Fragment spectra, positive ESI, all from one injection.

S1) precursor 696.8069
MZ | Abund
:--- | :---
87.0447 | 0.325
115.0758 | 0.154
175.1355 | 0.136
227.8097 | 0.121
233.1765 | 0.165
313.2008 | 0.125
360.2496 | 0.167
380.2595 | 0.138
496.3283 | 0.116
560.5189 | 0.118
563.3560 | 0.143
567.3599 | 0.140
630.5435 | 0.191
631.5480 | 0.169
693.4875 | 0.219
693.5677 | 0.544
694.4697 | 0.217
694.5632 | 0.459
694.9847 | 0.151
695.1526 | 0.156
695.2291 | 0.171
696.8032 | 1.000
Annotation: Low-mass fragments fit 115.0758 C6H11O2+, 87.0447 C4H7O2+. Observed at 10.4 min.

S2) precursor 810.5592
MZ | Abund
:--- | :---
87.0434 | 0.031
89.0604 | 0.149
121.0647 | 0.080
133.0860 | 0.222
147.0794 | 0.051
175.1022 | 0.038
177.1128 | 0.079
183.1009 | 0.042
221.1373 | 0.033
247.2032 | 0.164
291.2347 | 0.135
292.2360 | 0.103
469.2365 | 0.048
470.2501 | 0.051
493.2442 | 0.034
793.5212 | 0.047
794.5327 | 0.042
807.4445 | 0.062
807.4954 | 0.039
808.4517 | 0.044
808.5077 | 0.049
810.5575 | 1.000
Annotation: Ion C41H80NO14+, likely [M+NH4]+ of C41H76O14; structure open. Observed at 6.3 min.

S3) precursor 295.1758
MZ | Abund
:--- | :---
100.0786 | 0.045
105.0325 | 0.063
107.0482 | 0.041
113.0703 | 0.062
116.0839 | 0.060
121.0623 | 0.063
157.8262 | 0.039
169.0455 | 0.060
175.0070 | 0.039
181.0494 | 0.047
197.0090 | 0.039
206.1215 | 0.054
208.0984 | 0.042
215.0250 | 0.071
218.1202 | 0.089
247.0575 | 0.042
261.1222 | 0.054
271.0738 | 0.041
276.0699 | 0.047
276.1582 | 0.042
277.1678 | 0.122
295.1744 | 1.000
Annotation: Low-mass fragments fit 113.0703 C5H9N2O+. Observed at 0.8 min.

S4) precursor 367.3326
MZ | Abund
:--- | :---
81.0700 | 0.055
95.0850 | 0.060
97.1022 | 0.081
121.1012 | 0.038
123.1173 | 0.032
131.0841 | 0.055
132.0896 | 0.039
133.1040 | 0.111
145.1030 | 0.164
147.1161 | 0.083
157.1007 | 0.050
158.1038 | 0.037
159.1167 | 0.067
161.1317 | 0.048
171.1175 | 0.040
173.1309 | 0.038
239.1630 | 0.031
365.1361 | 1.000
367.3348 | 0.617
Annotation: Low-mass fragments fit 159.1167 C12H15+, 147.1161 C11H15+, 95.0850 C7H11+, 81.0700 C6H9+. Observed at 7.9 min.

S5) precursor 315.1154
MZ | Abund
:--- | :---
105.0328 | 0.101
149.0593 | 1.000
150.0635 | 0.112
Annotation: Tentative formulas, best first: C11H20N2NaO7+ (score 0.12, explains 77%). Observed at 0.7 min.

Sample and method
Source: Homo sapiens
MS platform: maXis
Preparation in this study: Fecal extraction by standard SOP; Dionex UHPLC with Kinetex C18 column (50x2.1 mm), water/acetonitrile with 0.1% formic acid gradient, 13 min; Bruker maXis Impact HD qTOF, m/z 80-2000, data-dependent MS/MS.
Material: feces
Study: Danone fermentation study
Repository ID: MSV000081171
